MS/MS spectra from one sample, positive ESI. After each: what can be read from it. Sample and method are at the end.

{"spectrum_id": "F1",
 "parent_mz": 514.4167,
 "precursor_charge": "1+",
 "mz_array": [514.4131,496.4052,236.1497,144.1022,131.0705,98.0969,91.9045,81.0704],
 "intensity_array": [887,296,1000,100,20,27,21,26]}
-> Mass differences fit H2O to 496.4052. By mass alone: 144.1022 C7H14NO2+. Elutes at 6.0 min.

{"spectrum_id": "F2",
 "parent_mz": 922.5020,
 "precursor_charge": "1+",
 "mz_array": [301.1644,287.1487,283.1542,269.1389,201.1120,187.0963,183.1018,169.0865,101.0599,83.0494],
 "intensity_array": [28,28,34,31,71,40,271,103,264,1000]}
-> By mass alone: 169.0865 C9H13O3+, 101.0599 C5H9O2+, 83.0494 C5H7O+. Elutes at 5.9 min.

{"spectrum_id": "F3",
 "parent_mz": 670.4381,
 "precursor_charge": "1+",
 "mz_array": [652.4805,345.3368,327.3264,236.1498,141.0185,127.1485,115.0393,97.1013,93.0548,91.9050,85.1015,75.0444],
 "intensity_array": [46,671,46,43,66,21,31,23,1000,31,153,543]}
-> Ranked ion formulas (unconfirmed): C32H64NO13+ (84% of fragment height). Top candidate: [M+NH4]+ of C32H60O13. If C32H64NO13+: fragments: 345.3368 C21H45O3+, 327.3264 C21H43O2+, 236.1498 C10H22NO5+, 141.0185 C6H5O4+, 93.0548 C3H9O3+, 85.1015 C6H13+, 75.0444 C3H7O2+. Elutes at 6.0 min.

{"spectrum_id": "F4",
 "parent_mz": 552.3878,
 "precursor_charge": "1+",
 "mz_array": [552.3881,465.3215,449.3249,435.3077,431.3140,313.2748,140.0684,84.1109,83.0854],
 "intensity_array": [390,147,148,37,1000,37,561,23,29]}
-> Tentative composition C29H55NNaO7+. Estimated probability 0.50. Elutes at 5.8 min.
Peak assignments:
  552.3881 = precursor
  465.3215 = C27H45O6+ (C2H10NNaO lost)
  431.3140 = C25H44NaO4+
  140.0684 = C5H11NNaO2+

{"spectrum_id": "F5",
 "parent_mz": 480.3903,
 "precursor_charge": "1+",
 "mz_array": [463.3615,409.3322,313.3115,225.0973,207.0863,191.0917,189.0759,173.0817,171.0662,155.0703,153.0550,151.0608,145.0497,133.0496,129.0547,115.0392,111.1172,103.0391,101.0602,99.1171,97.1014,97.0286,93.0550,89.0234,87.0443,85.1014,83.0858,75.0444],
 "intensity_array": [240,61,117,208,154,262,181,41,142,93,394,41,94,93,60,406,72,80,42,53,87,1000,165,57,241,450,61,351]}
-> Tentatively sacrotride A, CCCCCCC(C)CCCCCCCCCOCC(O)COC1C(O)C(O)C(O)C1O or a related isomer (C25H50O7, [M+NH4]+). Estimated probability 0.51. Elutes at 5.8 min.
Ranked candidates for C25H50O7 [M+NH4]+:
  0.39 sacrotride A, CCCCCCC(C)CCCCCCCCCOCC(O)COC1C(O)C(O)C(O)C1O
  0.09 CC(C)CCCCCCCCCCCCCCOCC(O)COC1C(O)C(O)C(O)C1O
  0.52 other
Peak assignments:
  463.3615 = C25H51O7+ (NH3 lost)
  409.3322 = C25H45O4+ (H9NO3 lost)
  313.3115 = C20H41O2+
  225.0973 = C8H17O7+
  207.0863 = C8H15O6+
  191.0917 = C8H15O5+
  189.0759 = C8H13O5+
  173.0817 = C8H13O4+
  171.0662 = C8H11O4+
  155.0703 = C8H11O3+
  153.0550 = C8H9O3+
  151.0608 = C5H11O5+
  145.0497 = C6H9O4+
  133.0496 = C5H9O4+
  129.0547 = C6H9O3+
  115.0392 = C5H7O3+
  111.1172 = C8H15+
  103.0391 = C4H7O3+
  101.0602 = C5H9O2+
  99.1171 = C7H15+
  97.1014 = C7H13+
  97.0286 = C5H5O2+
  93.0550 = C3H9O3+
  89.0234 = C3H5O3+
  87.0443 = C4H7O2+
  85.1014 = C6H13+
  83.0858 = C6H11+
  75.0444 = C3H7O2+

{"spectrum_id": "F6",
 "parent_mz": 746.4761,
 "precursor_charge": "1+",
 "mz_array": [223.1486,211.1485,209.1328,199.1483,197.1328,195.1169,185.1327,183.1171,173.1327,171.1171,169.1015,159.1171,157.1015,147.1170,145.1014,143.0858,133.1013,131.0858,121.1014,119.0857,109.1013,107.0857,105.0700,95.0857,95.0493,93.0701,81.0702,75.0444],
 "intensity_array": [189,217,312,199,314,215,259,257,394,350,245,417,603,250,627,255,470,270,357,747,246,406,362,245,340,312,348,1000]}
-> By mass alone: 173.1327 C13H17+, 171.1171 C13H15+, 169.1015 C13H13+, 159.1171 C12H15+, 157.1015 C12H13+, 147.1170 C11H15+, 145.1014 C11H13+, 143.0858 C11H11+, 133.1013 C10H13+, 131.0858 C10H11+, 121.1014 C9H13+, 119.0857 C9H11+, 109.1013 C8H13+, 107.0857 C8H11+, 105.0700 C8H9+, 95.0857 C7H11+, 95.0493 C6H7O+, 93.0701 C7H9+, 81.0702 C6H9+, 75.0444 C3H7O2+. Ranked ion formulas (unconfirmed): C42H69NO8P+ (100% of fragment height). Elutes at 6.0 min.

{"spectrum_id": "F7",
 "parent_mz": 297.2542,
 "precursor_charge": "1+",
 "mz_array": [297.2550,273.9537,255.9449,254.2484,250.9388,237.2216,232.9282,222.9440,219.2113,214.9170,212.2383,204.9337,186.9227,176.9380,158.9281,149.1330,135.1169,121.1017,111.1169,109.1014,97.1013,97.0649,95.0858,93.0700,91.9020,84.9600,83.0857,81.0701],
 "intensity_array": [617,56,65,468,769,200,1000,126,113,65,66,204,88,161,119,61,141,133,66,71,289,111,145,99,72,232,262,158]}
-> Mass differences fit HNCO to 254.2484. By mass alone: 149.1330 C11H17+, 135.1169 C10H15+, 121.1017 C9H13+, 111.1169 C8H15+, 109.1014 C8H13+, 97.1013 C7H13+, 97.0649 C6H9O+, 95.0858 C7H11+, 93.0700 C7H9+, 83.0857 C6H11+, 81.0701 C6H9+. Elutes at 5.8 min.

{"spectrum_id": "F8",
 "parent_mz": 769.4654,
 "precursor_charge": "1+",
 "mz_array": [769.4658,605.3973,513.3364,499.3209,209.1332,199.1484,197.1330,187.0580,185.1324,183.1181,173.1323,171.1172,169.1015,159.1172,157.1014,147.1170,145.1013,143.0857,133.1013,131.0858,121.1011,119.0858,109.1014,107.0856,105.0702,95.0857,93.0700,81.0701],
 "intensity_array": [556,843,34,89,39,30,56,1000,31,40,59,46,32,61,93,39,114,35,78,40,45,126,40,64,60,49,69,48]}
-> C46H66NaO8+; most likely C46H66O8 as [M+Na]+. No structure assigned. Estimated probability 0.88. Elutes at 6.0 min.
Peak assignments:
  769.4658 = precursor
  605.3973 = C40H54NaO3+
  197.1330 = C15H17+
  187.0580 = C6H12NaO5+
  173.1323 = C13H17+
  171.1172 = C13H15+
  159.1172 = C12H15+
  157.1014 = C12H13+
  145.1013 = C11H13+
  133.1013 = C10H13+
  131.0858 = C10H11+
  121.1011 = C9H13+
  119.0858 = C9H11+
  109.1014 = C8H13+
  107.0856 = C8H11+
  105.0702 = C8H9+
  95.0857 = C7H11+
  93.0700 = C7H9+
  81.0701 = C6H9+

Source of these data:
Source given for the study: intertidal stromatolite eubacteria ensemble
Acquired on: Q Exactive
Preparation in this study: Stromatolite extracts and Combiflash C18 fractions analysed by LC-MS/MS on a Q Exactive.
Run details: material: stromatolite; setting: intertidal pool; flag: 10
Title: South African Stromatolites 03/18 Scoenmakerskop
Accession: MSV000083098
